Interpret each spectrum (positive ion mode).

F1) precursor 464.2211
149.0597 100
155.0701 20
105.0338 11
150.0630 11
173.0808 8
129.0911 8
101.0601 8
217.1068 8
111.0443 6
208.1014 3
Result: Formula candidates: C23H34N3O5S+ 0.14. Retention 335 s.

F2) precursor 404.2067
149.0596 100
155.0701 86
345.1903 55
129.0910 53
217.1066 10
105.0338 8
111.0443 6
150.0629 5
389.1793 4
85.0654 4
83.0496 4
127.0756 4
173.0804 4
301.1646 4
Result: C22H30NO6+; most likely C22H26O6 as [M+NH4]+. No structure assigned. Estimated probability 0.79. Retention 343 s.
Ranked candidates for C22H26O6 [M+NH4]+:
  O=C(OCCOCCCCOCCOC(=O)c1ccccc1)c1ccccc1 (in silico) 0.14
  not listed 0.86

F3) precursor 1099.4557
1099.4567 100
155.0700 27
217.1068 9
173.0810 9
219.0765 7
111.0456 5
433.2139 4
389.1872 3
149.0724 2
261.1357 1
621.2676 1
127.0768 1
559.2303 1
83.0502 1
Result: Small ions: 127.0768 C7H11O2+, 111.0456 C6H7O2+. Retention 338 s.

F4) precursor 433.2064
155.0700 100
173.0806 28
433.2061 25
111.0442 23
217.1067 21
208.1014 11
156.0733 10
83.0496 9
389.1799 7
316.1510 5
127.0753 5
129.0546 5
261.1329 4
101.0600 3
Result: Tentatively 1,4,7,14,17,20-hexaoxacyclohexacosane-8,13,21,26-tetrone, O=C1CCCCC(=O)OCCOCCOC(=O)CCCCC(=O)OCCOCCO1 (C20H32O10, [M+H]+). Class: Carboxylic acids and derivatives. Estimated probability 0.67. Retention 326 s.
Ranked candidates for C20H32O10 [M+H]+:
  1,4,7,14,17,20-hexaoxacyclohexacosane-8,13,21,26-tetrone, O=C1CCCCC(=O)OCCOCCOC(=O)CCCCC(=O)OCCOCCO1 0.67
  not listed 0.33

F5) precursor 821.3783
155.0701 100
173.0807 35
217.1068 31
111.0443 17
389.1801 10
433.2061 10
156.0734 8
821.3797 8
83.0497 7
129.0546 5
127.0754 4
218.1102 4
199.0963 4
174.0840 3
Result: Ion formula probably C38H61O19+. Estimated probability 0.58. Retention 334 s.
Ranked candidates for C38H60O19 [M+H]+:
  O=C1CCCCC(=O)OCCOCCOC(=O)CCCCC(=O)OCCOC(=O)CCCCC(=O)OCCOCCOC(=O)CCCCC(=O)OCCOCCO1 (in silico) 0.18
  not listed 0.82

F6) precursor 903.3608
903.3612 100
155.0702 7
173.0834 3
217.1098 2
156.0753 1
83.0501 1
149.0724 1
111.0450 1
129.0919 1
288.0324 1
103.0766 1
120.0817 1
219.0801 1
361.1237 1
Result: C40H64KO20+; most likely C40H64O20 as [M+K]+. No structure assigned. This ion alone may not settle the call. Estimated probability 0.83. Retention 329 s.

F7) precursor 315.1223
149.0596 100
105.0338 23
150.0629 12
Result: Fragment formulas: 149.0596 C9H9O2+, 105.0338 C7H5O+. Likely Diethylene glycol dibenzoate, O=C(OCCOCCOC(=O)c1ccccc1)c1ccccc1 (C18H18O5, [M+H]+). Estimated probability 0.84. Retention 341 s.
Ranked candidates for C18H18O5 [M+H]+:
  Diethylene glycol dibenzoate, O=C(OCCOCCOC(=O)c1ccccc1)c1ccccc1 0.84
  not listed 0.16

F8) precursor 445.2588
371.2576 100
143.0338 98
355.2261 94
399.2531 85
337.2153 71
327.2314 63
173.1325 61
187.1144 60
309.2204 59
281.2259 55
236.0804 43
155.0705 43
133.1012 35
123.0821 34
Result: Mass differences fit CH2O2 to 399.2531, C2H2O3 to 371.2576. Assigned ions: 399.2531 C25H35O4+, 371.2576 C24H35O3+, 355.2261 C23H31O3+, 143.0338 C6H7O4+. Ion formula probably C26H37O6+. Estimated probability 0.80. Retention 318 s.

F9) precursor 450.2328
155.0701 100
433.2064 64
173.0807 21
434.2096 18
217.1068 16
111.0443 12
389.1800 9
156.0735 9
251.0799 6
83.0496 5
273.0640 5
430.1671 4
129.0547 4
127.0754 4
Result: Mass differences fit NH3 to 433.2064. Main product ions: 433.2064 C20H33O10+, 173.0807 C8H13O4+. Likely 1,4,7,14,17,20-hexaoxacyclohexacosane-8,13,21,26-tetrone, O=C1CCCCC(=O)OCCOCCOC(=O)CCCCC(=O)OCCOCCO1 (C20H32O10, [M+NH4]+). Estimated probability 0.74. Retention 343 s.
Ranked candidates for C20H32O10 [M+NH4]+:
  1,4,7,14,17,20-hexaoxacyclohexacosane-8,13,21,26-tetrone, O=C1CCCCC(=O)OCCOCCOC(=O)CCCCC(=O)OCCOCCO1 0.74
  not listed 0.26

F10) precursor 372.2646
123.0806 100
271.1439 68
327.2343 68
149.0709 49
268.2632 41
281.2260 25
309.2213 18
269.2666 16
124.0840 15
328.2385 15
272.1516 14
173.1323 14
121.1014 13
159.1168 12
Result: Small ions: 121.1014 C9H13+. Formula candidates: C22H34N3O2+ 0.14. Retention 318 s.

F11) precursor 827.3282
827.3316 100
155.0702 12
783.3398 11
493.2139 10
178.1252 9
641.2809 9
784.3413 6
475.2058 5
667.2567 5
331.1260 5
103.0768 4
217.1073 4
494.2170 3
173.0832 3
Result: Mass differences fit CO2 to 783.3398. Small ions: 103.0768 C5H11O2+. Retention 317 s.

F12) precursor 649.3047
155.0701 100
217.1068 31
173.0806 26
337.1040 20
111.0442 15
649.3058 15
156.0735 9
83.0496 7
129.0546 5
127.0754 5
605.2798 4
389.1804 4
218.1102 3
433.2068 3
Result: Main product ions: 217.1068 C10H17O5+, 173.0806 C8H13O4+. Ion formula probably C30H49O15+. Estimated probability 0.66. Retention 334 s.
Ranked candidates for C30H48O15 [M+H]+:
  O=C1CCCCC(=O)OCCOCCOC(=O)CCCCC(=O)OCCOCCOC(=O)CCCCC(=O)OCCOCCO1 (in silico) 0.22
  not listed 0.78

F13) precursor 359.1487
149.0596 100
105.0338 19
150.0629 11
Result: Likely Triethylene glycol dibenzoate, O=C(OCCOCCOCCOC(=O)c1ccccc1)c1ccccc1 (C20H22O6, [M+H]+). Estimated probability 0.89. Retention 343 s.
Ranked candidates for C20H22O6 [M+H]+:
  Triethylene glycol dibenzoate, O=C(OCCOCCOCCOC(=O)c1ccccc1)c1ccccc1 0.89
  not listed 0.11

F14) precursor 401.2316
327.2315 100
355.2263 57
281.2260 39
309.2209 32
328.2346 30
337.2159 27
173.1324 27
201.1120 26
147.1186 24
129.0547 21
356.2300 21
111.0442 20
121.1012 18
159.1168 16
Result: Mass differences fit CH2O2 to 355.2263, CH2O2 + H2O to 337.2159, C2H2O3 to 327.2315. Ion formula probably C24H33O5+. Estimated probability 0.53. Retention 318 s.
Ranked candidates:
  CC(C)C1=CC23CCC4C(C)(C(=O)O)CCCC4(C)C2CC1C1C(=O)OC(=O)C13 as [M+H]+ 0.09
  CC(C)C1=CC23CCC4C(C)(C(=O)O)CCCC4(C)C2CC1C(C(=O)O)C3C(=O)O as [M+H-H2O]+ 0.05
  not listed 0.86

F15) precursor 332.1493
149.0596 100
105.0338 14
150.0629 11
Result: Likely Diethylene glycol dibenzoate, O=C(OCCOCCOC(=O)c1ccccc1)c1ccccc1 (C18H18O5, [M+NH4]+). Estimated probability 0.76. Retention 341 s.
Ranked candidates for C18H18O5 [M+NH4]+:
  Diethylene glycol dibenzoate, O=C(OCCOCCOC(=O)c1ccccc1)c1ccccc1 0.76
  not listed 0.24

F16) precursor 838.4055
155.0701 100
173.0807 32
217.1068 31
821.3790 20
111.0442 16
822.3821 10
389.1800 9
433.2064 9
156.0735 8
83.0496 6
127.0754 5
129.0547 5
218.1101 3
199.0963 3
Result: Mass differences fit NH3 to 821.3790. C38H64NO19+; most likely C38H60O19 as [M+NH4]+. No structure assigned. Estimated probability 0.89. Retention 327 s.

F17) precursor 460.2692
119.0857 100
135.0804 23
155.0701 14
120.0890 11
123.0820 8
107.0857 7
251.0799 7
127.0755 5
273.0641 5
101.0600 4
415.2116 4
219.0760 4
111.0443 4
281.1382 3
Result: Ion formula probably C26H38NO6+. This scan alone may not settle the call. Estimated probability 0.74. Retention 321 s.

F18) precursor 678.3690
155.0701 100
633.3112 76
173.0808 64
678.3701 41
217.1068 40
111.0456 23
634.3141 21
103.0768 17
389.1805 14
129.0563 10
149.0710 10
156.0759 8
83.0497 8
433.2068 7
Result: Mass differences fit C2H7N to 633.3112. Small ions: 111.0456 C6H7O2+, 103.0768 C5H11O2+. Retention 320 s.

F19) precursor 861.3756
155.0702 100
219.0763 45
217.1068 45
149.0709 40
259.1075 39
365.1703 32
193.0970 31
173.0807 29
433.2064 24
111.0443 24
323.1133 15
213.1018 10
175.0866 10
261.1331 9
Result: Unknown. Retention 318 s.

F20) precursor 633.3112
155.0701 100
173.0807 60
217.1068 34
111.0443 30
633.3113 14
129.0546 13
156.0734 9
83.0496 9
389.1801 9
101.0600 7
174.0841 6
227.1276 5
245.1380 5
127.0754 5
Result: Ion formula probably C30H49O14+. Estimated probability 0.69. Retention 322 s.

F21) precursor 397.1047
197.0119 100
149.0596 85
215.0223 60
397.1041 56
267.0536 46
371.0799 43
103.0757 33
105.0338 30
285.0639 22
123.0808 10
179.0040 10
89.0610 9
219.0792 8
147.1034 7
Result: Peaks explained: 149.0596 C9H9O2+, 103.0757 C5H11O2+. Ion formula probably C20H22KO6+. Much of the strong signal is not assigned to this ion. Retention 340 s.

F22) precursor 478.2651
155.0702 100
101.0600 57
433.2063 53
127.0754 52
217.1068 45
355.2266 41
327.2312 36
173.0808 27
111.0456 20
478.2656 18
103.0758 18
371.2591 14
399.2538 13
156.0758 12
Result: Mass differences fit C2H7N to 433.2063. Small ions: 111.0456 C6H7O2+. Retention 320 s.

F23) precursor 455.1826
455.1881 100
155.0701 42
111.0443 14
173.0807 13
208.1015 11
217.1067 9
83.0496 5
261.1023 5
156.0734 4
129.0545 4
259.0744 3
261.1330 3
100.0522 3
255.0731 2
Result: Formula candidates: C24H27N2O7+ 0.15. Retention 331 s.

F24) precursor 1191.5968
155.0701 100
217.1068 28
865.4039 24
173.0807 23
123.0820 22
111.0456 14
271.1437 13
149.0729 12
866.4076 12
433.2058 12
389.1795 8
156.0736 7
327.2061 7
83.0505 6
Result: Small ions: 123.0820 C8H11O+, 111.0456 C6H7O2+, 83.0505 C5H7O+. Retention 334 s.

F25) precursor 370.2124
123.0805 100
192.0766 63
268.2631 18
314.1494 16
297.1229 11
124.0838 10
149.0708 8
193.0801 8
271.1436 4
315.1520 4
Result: Mass differences fit C4H8 to 314.1494. C21H28N3O3+; most likely C21H27N3O3 as [M+H]+. No structure assigned. Estimated probability 0.87. Retention 319 s.

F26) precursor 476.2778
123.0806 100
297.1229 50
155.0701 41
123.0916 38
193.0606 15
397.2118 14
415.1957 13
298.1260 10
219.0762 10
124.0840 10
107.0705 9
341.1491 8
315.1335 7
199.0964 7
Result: Small ions: 107.0705 C4H11O3+. Retention 341 s.

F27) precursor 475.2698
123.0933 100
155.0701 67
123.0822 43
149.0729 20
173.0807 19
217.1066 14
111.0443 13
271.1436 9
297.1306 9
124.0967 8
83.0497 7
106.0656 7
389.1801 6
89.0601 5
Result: Small ions: 123.0933 C7H11N2+, 106.0656 C7H8N+, 89.0601 C4H9O2+. Retention 326 s.

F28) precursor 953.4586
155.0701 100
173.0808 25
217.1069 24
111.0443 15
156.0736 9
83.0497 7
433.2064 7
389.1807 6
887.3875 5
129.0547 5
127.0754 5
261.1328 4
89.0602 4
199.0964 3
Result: Ion formula probably C44H73O22+. This ion alone may not settle the call. Estimated probability 0.72. Retention 330 s.

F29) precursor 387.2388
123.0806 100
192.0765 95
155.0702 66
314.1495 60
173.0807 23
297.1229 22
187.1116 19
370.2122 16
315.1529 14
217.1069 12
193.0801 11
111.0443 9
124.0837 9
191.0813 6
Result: Mass differences fit NH3 to 370.2122. Assigned ions: 314.1495 C17H20N3O3+, 192.0765 C9H10N3O2+, 123.0806 C8H11O+. Ion formula probably C21H31N4O3+. Estimated probability 0.75. Retention 323 s.

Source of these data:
Organism: Homo sapiens
Mass spectrometer: Q Exactive
Study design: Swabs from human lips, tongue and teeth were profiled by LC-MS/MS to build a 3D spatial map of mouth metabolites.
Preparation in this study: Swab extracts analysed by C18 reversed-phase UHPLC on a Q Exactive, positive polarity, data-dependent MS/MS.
Method: C18 RP-UHPLC, Q Exactive, positive mode
Material: mouth swab
Study: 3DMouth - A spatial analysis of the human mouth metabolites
